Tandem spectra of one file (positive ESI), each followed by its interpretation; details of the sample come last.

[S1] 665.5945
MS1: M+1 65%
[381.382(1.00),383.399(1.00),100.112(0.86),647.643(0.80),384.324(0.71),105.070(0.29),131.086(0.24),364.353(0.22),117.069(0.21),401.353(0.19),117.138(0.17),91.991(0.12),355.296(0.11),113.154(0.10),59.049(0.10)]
Small ions: 131.086 C10H11+, 117.138 C6H17N2+, 117.069 C9H9+, 105.070 C8H9+, 100.112 C6H14N+, 59.049 C3H7O+. Ranked ion formulas (unconfirmed): C44H77N2O2+ (73% of fragment height). Eluted at 14.2 min.

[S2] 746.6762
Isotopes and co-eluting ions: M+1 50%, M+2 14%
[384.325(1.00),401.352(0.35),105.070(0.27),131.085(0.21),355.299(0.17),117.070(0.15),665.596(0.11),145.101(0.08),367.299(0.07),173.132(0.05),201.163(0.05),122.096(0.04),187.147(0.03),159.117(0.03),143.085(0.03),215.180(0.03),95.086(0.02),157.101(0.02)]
Small ions: 145.101 C11H13+, 131.085 C10H11+, 117.070 C9H9+, 105.070 C8H9+. Ranked ion formulas (unconfirmed): C46H88N3O4+ (98% of fragment height). Eluted at 14.2 min.

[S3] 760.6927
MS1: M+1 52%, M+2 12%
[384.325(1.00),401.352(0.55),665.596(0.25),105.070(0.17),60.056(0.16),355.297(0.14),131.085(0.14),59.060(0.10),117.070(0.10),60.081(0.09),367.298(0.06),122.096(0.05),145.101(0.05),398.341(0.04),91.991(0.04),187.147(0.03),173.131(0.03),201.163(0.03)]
Small ions: 131.085 C10H11+, 117.070 C9H9+, 105.070 C8H9+, 60.081 C3H10N+, 59.060 C2H7N2+. Eluted at 14.2 min.

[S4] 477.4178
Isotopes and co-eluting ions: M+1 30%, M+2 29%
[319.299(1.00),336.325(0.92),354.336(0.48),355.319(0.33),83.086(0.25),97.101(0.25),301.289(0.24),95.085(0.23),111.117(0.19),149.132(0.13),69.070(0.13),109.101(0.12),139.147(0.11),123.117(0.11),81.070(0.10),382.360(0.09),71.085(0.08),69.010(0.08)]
Small ions: 123.117 C9H15+, 111.117 C8H15+, 109.101 C8H13+, 97.101 C7H13+, 95.085 C7H11+, 83.086 C6H11+, 81.070 C6H9+, 71.085 C5H11+, 69.070 C5H9+. Eluted at 14.2 min.

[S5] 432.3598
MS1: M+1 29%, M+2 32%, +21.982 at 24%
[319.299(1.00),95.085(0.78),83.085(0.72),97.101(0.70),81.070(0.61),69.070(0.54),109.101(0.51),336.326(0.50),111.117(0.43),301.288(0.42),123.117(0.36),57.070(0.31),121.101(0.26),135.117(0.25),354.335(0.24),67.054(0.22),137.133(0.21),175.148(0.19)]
Small ions: 137.133 C10H17+, 135.117 C10H15+, 123.117 C9H15+, 121.101 C9H13+, 111.117 C8H15+, 109.101 C8H13+, 97.101 C7H13+, 95.085 C7H11+, 83.085 C6H11+, 81.070 C6H9+, 69.070 C5H9+, 67.054 C5H7+, 57.070 C4H9+. Ranked ion formulas (unconfirmed): C25H51ClNO2+ (87% of fragment height). Eluted at 14.2 min.

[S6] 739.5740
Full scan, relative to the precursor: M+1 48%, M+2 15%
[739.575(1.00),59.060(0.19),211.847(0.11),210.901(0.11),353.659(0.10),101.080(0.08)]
Best ion formula, uncertain: C42H80N2O6P+. This scan alone may not settle the call. Eluted at 14.2 min.

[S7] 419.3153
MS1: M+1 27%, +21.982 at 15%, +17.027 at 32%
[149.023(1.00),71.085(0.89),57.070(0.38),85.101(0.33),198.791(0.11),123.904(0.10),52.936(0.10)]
Ranked ion formulas (unconfirmed): C26H43O4+ (76% of fragment height). The first would be C26H42O4 as [M+H]+. Under C26H43O4+: main product ions: 149.023 C8H5O3+, 85.101 C6H13+, 71.085 C5H11+, 57.070 C4H9+. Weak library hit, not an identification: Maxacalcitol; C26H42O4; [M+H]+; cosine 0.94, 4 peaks. Eluted at 14.2 min.

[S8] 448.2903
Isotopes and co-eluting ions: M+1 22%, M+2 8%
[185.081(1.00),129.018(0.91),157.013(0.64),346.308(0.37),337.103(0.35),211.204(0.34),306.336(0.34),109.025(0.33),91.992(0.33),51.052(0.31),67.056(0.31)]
Best ion formula, uncertain: C22H42NO8+. This scan alone may not settle the call. Eluted at 14.2 min.
Peak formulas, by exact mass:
  185.081 = C9H13O4+
  157.013 = C6H5O5+
  129.018 = C5H5O4+

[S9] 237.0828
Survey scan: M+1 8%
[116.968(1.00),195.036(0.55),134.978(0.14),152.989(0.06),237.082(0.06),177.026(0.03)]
Reads as calcium adduct ion (CaC8H21O3S+). Eluted at 14.2 min.

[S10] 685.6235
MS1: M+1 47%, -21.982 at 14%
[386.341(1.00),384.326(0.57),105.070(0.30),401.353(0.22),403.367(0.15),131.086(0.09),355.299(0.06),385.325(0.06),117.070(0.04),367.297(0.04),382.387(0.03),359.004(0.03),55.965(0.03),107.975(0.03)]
Best ion formula, uncertain: C44H81N2O3+. Eluted at 14.2 min.
Peak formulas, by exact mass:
  403.367 = C26H47N2O+
  401.353 = C26H45N2O+
  386.341 = C26H44NO+
  384.326 = C26H42NO+
  355.299 = C25H39O+
  131.086 = C10H11+
  117.070 = C9H9+
  105.070 = C8H9+
Possible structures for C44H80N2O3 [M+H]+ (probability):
  CCCCCCCCCCCCCCCCCC(=O)NCc1cccc(CNC(=O)CCCCCCCCCCC(O)CCCCCC)c1, p=15%
  CCCCCCCCCCCCCCCCCC(=O)NCc1ccc(CNC(=O)CCCCCCCCCCC(O)CCCCCC)cc1 (in silico), p=4%
  not listed, p=81%

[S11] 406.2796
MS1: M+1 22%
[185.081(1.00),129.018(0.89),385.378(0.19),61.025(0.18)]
C20H40NO7+; most likely C20H36O7 as [M+NH4]+. No structure assigned. Likely class: Carboxylic acids and derivatives. This scan alone may not settle the call. Eluted at 14.3 min.
Peak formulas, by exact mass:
  185.081 = C9H13O4+
  129.018 = C5H5O4+
Possible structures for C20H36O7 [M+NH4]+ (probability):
  CCCCCCOC(=O)C(O)(CC(=O)OCCCC)CC(=O)OCCCC, p=25%
  CCCCCCOC(=O)CC(O)(CC(=O)OCCCC)C(=O)OCCCC (in silico), p=13%
  tributyl 2-ethoxypropane-1,2,3-tricarboxylate, CCCCOC(=O)CC(CC(=O)OCCCC)(OCC)C(=O)OCCCC, p=3%
  not listed, p=59%

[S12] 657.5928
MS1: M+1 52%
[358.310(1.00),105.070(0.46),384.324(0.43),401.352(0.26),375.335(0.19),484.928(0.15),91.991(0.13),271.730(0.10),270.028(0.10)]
Best ion formula, uncertain: C42H77N2O3+. Eluted at 14.3 min.
Peak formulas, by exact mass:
  401.352 = C26H45N2O+
  375.335 = C24H43N2O+
  358.310 = C24H40NO+
  105.070 = C8H9+

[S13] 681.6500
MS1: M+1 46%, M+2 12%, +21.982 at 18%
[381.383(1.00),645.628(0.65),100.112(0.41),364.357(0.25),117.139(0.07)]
[M+H]+ of C42H84N2O4; a weak lead is CCCCCCC(O)CCCCCCCCCCC(=O)NCCCCCCNC(=O)CCCCCCCCCCC(O)CCCCCC or something close to it. Eluted at 14.3 min.
Peak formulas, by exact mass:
  645.628 = C42H81N2O2+ loss of 2 H2O
  381.383 = C24H49N2O+
  364.357 = C24H46NO+
  117.139 = C6H17N2+
  100.112 = C6H14N+
Possible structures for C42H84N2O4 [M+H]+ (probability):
  CCCCCCC(O)CCCCCCCCCCC(=O)NCCCCCCNC(=O)CCCCCCCCCCC(O)CCCCCC, p=51%
  not listed, p=49%

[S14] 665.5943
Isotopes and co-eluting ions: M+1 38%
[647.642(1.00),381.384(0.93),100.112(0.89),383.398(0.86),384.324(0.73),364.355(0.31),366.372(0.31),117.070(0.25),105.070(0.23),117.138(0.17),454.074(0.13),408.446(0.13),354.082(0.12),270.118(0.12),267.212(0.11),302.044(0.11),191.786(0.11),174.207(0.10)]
Small ions: 117.138 C6H17N2+, 117.070 C9H9+, 105.070 C8H9+, 100.112 C6H14N+. Eluted at 14.3 min.

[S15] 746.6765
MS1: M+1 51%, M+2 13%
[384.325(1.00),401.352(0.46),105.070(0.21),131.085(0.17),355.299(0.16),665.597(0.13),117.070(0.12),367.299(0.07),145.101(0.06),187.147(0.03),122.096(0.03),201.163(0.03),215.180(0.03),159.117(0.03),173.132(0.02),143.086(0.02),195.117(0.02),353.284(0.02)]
Small ions: 145.101 C11H13+, 131.085 C10H11+, 117.070 C9H9+, 105.070 C8H9+. Ranked ion formulas (unconfirmed): C46H88N3O4+ (100% of fragment height). Eluted at 14.3 min.

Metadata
Organism: Homo sapiens
Mass spectrometer: Thermo Q Exactive Orbitrap
Sample metadata: genotype: wild type; strain: A549; material: lung cancer cells; treatment: 13C3 serine tracer; method: reversed phase C30, positive mode; time: 24 hours
Dataset: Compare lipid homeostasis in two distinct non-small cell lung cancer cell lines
